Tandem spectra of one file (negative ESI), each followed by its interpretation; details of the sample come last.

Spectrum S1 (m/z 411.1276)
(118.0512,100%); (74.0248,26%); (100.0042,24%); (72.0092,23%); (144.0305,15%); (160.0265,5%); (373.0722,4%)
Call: [M-H]- of C15H20N6O8, probably N6-Threonylcarbamoyladenosine, CC(O)C(NC(=O)Nc1ncnc2c1ncn2C1OC(CO)C(O)C1O)C(=O)O. Class: Purine nucleosides. (p = 0.85). CE 27.5.
Candidates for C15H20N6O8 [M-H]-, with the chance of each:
- N6-Threonylcarbamoyladenosine, CC(O)C(NC(=O)Nc1ncnc2c1ncn2C1OC(CO)C(O)C1O)C(=O)O, p=85%
- something else, p=15%
Assigned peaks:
- 72.0092 C2H2NO2-
- 74.0248 C2H4NO2- glycinate
- 100.0042 C3H2NO3-
- 118.0512 C4H8NO3- (*NC(C(=O)O)C(C)O)
- 144.0305 C5H6NO4- (*C(=O)NC(C(=O)O)C(C)O)

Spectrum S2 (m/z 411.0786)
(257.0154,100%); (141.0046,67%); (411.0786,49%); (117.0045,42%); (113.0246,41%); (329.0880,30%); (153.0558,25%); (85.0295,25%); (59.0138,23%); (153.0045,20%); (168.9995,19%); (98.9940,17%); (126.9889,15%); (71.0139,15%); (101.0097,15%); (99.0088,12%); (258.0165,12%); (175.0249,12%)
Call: Best ion formula, uncertain: C14H19O14-. (p = 0.58). CE 27.5.
Assigned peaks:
- 59.0138 C2H3O2-
- 71.0139 C3H3O2-
- 85.0295 C4H5O2-
- 99.0088 C4H3O3-
- 113.0246 C5H5O3-
- 126.9889 CH3O7-
- 141.0046 C2H5O7-
- 153.0045 C3H5O7-
- 153.0558 C8H9O3-
- 168.9995 C3H5O8-
- 175.0249 C6H7O6-
- 257.0154 C6H9O11-
- 411.0786 precursor

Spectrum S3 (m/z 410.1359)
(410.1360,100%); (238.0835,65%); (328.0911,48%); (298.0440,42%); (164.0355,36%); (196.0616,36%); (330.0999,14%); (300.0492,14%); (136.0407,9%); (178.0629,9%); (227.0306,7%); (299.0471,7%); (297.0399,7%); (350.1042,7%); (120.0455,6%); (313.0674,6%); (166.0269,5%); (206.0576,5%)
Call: Best ion formula, uncertain: C21H20N3O6-. (p = 0.65). CE 27.5.
Assigned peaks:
- 120.0455 C7H6NO-
- 136.0407 C7H6NO2-
- 164.0355 C8H6NO3-
- 166.0269 C6H4N3O3-
- 178.0629 C8H8N3O2-
- 196.0616 C9H10NO4-
- 206.0576 C9H8N3O3-
- 227.0306 C8H7N2O6-
- 238.0835 C10H12N3O4-
- 297.0399 C16H9O6-
- 330.0999 C17H16NO6-
- 350.1042 C20H16NO5-
- 410.1360 precursor

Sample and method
Study organism: Scutellaria barbata
MS platform: Q Exactive
Data set: Reference metabolome of Scutellaria barbata, several tissues, redundant spectra removed
